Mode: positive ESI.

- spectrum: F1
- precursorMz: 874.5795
mz:95.086, height:30
mz:159.114, height:39
mz:175.110, height:32
mz:215.137, height:37
mz:223.091, height:61
mz:288.125, height:32
mz:316.157, height:31
mz:339.267, height:101, ion:C24H35O+
mz:340.155, height:32
mz:354.167, height:36
mz:413.175, height:84
mz:415.192, height:110
mz:464.280, height:999
mz:465.199, height:33
mz:465.284, height:221
mz:466.286, height:104
mz:485.357, height:185
mz:486.365, height:134
mz:487.350, height:56
mz:520.221, height:35
mz:820.548, height:72
Assignment: [M+H]+ of C50H83NO9S; a weak lead is CC(CCC(=O)OC1CC2CC(O)CCC2(C)C2CCC3(C)C(C(C)CCC(=O)NCCS(=O)(=O)O)CCC3C12)C1CCC2C3C(O)CC4CC(O)CCC4(C)C3CCC12C or something close to it. Likely class: Steroids and steroid derivatives. (p = 0.52). Retention 706 s.
Candidates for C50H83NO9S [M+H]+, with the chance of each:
  CC(CCC(=O)OC1CCC2(C)C(CCC3C2CC(O)C2(C)C(C(C)CCC(=O)NCCS(=O)(=O)O)CCC32)C1)C1CCC2C3C(O)CC4CC(O)CCC4(C)C3CCC12C 0.18
  CC(CCC(=O)OC1CCC2(C)C(C1)CC(O)C1C2CCC2(C)C(C(C)CCC(=O)NCCS(=O)(=O)O)CCC12)C1CCC2C3C(O)CC4CC(O)CCC4(C)C3CCC12C 0.10
  CC(CCC(=O)OC1CC2CC(O)CCC2(C)C2CCC3(C)C(C(C)CCC(=O)NCCS(=O)(=O)O)CCC3C12)C1CCC2C3C(O)CC4CC(O)CCC4(C)C3CCC12C 0.04
  not listed 0.68

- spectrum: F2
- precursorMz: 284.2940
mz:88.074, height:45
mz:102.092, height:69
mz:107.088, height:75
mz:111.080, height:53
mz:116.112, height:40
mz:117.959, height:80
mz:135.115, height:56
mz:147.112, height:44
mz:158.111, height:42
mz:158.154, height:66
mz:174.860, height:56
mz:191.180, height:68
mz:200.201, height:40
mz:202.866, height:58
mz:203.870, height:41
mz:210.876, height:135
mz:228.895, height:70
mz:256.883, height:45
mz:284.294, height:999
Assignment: C18H38NO+; most likely C18H37NO as [M+H]+. No structure assigned. Retention 733 s.

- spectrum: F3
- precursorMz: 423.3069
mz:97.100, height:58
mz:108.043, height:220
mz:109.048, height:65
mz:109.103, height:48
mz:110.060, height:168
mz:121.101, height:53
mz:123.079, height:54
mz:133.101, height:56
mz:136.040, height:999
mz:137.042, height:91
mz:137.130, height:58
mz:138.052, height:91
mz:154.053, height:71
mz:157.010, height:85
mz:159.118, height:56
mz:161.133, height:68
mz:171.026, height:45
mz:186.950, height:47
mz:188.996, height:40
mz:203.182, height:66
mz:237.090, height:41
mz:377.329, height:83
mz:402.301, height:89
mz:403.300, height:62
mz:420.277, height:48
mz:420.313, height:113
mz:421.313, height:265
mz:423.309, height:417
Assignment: By mass alone: 133.101 C10H13+, 121.101 C9H13+, 97.100 C7H13+. Retention 764 s.

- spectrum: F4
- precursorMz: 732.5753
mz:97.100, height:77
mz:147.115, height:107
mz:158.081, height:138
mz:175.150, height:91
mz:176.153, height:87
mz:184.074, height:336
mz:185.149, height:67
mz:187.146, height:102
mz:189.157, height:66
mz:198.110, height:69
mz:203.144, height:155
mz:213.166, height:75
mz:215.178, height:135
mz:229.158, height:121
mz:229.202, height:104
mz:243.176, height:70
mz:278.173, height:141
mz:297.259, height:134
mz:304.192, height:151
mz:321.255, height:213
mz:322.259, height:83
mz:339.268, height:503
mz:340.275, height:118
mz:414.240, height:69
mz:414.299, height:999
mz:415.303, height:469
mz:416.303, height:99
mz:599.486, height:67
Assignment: By mass alone: 97.100 C7H13+. Retention 854 s.

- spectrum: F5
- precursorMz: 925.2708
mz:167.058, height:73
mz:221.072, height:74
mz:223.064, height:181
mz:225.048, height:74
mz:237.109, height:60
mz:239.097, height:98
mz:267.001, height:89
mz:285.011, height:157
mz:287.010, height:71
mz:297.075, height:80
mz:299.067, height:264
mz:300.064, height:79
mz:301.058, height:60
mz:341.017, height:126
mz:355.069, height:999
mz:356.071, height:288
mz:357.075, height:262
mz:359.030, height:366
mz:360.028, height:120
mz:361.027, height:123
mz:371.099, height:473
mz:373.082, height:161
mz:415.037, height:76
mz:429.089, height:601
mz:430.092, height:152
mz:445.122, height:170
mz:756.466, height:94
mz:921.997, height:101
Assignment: Likely siloxane background ion. (p = 0.95). Retention 889 s.

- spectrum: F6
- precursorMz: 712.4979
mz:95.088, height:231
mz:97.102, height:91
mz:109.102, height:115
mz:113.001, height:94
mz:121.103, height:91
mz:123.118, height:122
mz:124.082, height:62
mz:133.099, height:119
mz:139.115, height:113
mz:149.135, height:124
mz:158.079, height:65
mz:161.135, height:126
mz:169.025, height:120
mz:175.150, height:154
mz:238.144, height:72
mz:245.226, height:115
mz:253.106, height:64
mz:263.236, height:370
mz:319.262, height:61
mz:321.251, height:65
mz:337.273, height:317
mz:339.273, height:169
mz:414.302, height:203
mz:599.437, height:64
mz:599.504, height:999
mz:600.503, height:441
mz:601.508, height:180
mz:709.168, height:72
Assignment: By mass alone: 109.102 C8H13+. Retention 896 s.

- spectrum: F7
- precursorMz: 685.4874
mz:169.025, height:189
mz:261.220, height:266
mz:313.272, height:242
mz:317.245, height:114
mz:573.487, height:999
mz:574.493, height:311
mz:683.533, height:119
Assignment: Formula candidates: C37H70N2O7P+, score 0.10. Retention 937 s.

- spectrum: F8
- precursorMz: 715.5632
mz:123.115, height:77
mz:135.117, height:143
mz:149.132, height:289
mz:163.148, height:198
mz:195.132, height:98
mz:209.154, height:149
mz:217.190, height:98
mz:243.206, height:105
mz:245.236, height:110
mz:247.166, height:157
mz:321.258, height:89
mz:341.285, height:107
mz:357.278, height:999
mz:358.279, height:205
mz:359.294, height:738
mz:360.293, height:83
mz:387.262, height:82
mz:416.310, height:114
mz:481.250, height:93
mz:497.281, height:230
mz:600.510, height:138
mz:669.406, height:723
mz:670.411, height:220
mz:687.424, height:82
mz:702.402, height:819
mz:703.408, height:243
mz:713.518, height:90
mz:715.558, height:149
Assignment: By mass alone: 163.148 C12H19+, 149.132 C11H17+, 135.117 C10H15+. Retention 947 s.

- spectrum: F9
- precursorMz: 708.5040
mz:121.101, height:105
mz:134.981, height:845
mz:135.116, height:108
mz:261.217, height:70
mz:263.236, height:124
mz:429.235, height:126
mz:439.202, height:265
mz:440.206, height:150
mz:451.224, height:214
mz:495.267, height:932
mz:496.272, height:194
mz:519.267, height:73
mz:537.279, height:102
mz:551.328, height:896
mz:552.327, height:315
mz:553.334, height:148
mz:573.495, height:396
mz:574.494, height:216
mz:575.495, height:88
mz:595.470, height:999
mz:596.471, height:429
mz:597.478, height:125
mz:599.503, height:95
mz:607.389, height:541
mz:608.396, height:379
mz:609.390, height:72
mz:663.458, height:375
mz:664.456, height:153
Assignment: By mass alone: 135.116 C10H15+, 121.101 C9H13+. Retention 963 s.

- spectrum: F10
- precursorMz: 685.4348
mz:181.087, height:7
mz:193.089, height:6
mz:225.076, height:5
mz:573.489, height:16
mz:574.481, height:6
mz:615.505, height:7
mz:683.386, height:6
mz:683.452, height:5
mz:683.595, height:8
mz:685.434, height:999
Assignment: Ion formula probably C42H63NaO4P+. Another ion of the same compound would help confirm this. Retention 996 s.

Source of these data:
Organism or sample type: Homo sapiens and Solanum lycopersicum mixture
Mass spectrometer: maXis
Study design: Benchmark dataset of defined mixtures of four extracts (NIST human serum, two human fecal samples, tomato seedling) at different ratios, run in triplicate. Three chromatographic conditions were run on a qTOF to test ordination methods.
Extract: 70/30 methanol/water, SPE Oasis HLB
Serum percent: 25
Material: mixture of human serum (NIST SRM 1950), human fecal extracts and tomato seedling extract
Dataset: Gradient benchmark dataset for ordination methods (q-TOF data only)
Repository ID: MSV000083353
